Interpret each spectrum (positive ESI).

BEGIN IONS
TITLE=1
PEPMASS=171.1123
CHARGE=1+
72.0442 6 C3H6NO+ (loss of C5H9NO)
83.0853 2
84.0806 15 C5H10N+ (loss of C3H5NO2)
88.9523 2
89.0707 10 C3H9N2O+ (loss of C5H6O)
89.9396 3
97.0074 3
107.9501 4
111.0437 3
112.0754 3
125.0593 2
125.9606 7
129.1018 100 C6H13N2O+ (loss of C2H2O)
130.0076 2
130.1056 4
130.9660 11
139.0723 8
148.0180 6
148.9766 32
153.0543 2
153.1016 5 C8H13N2O+ (loss of H2O)
171.1127 7 C8H15N2O2+ precursor
END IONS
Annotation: Ion C8H15N2O2+, likely [M+H]+ of C8H14N2O2; structure open. Confidence 0.81. RT 39 s.

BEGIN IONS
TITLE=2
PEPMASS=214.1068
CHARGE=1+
57.0700 11 C4H9+
69.0698 3
81.0697 3
85.0646 7 C5H9O+
86.0962 10 C5H12N+
95.0853 3
128.9504 4
129.0908 3
135.0912 4
139.0724 37
146.9610 4
149.9402 5
151.0724 26
153.0883 3
154.0857 3
165.0654 5
172.0963 100 C8H14NO3+ (loss of C2H2O)
173.1000 5
177.1021 6
195.1191 3
196.0964 5 C10H14NO3+ (loss of H2O)
214.1071 25 C10H16NO4+ precursor
END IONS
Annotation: Ion C10H16NO4+, likely [M+H]+ of C10H15NO4; structure open. Confidence 0.85. RT 40 s.

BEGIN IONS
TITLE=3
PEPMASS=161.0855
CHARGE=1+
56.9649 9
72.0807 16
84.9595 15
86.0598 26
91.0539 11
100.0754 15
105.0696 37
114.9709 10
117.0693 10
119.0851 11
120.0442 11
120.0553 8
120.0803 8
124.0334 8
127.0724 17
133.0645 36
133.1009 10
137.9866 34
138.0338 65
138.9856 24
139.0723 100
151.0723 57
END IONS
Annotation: Small ions: 100.0754 C5H10NO+, 86.0598 C4H8NO+, 72.0807 C4H10N+. RT 40 s.

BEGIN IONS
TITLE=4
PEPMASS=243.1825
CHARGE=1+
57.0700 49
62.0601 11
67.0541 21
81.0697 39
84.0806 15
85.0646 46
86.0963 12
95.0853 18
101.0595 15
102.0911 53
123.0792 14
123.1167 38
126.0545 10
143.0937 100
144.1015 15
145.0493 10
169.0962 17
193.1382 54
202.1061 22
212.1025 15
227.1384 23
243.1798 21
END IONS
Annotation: Small ions: 144.1015 C7H14NO2+, 126.0545 C6H8NO2+, 123.1167 C9H15+, 102.0911 C5H12NO+, 95.0853 C7H11+, 86.0963 C5H12N+, 84.0806 C5H10N+, 81.0697 C6H9+, 67.0541 C5H7+, 62.0601 C2H8NO+, 57.0700 C4H9+. RT 41 s.

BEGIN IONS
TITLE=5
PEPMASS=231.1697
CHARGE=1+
69.0699 5 C5H9+
85.0284 5 C4H5O2+
86.0599 2
86.0962 100 C5H12N+
87.0995 4
97.0645 2
100.1119 3
111.0438 2
116.0701 3
151.0728 8
175.0750 4
203.0689 8
208.9587 6
213.0900 5
231.1714 8 C11H23N2O3+ precursor
END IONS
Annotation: [M+H]+ of C11H22N2O3; a weak lead is H-Ile-Val-OH, CCC(C)C(N)C(=O)NC(C(=O)O)C(C)C or something close to it. Class: Carboxylic acids and derivatives. Confidence 0.54. RT 41 s.
Candidates for C11H22N2O3 [M+H]+, with the chance of each: H-Ile-Val-OH, CCC(C)C(N)C(=O)NC(C(=O)O)C(C)C: 42%; Leucylvaline, CC(C)CC(N)C(=O)NC(C(=O)O)C(C)C: 6%; other: 52%

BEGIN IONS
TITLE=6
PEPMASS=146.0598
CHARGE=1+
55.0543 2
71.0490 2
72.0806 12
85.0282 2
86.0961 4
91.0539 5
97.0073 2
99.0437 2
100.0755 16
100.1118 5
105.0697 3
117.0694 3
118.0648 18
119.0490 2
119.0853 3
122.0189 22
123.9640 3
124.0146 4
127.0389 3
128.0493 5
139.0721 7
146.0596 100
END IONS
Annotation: Tentative composition C9H8NO+. RT 41 s.

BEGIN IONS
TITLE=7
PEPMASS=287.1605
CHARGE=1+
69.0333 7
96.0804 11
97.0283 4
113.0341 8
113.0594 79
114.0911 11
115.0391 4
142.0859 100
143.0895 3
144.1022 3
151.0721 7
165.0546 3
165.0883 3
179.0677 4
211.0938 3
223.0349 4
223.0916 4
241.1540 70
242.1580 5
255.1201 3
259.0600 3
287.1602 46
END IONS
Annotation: Small ions: 142.0859 C7H12NO2+, 114.0911 C6H12NO+, 113.0594 C6H9O2+, 113.0341 C4H5N2O2+, 96.0804 C6H10N+, 69.0333 C4H5O+. RT 42 s.

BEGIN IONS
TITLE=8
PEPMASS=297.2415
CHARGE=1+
57.0700 13 C4H9+
67.0542 27 C5H7+
69.0697 26 C5H9+
71.0854 34 C5H11+
81.0697 45 C6H9+
83.0853 20 C6H11+
93.0696 18 C7H9+
95.0853 38 C7H11+
97.1010 17 C7H13+
99.0802 37 C6H11O+
107.0850 16 C8H11+
109.1010 23 C8H13+
121.1009 17
123.1162 13 C9H15+
125.0958 13 C8H13O+
135.1165 18 C10H15+
147.1166 18 C11H15+
183.1379 13 C11H19O2+
247.1296 30
261.2210 17 C18H29O+ (loss of 2 H2O)
279.1557 100
279.2306 53 C18H31O2+ (loss of H2O)
END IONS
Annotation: The ion is C18H33O3+. Confidence 1.00. RT 42 s.

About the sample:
Organism: Alternaria
MS platform: Q Exactive
Material: fungal culture extract
Extract: ethyl acetate
Time: 3 weeks
Method: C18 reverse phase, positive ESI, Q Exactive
Study: Chemical and Genetic Fungal Diversity
Repository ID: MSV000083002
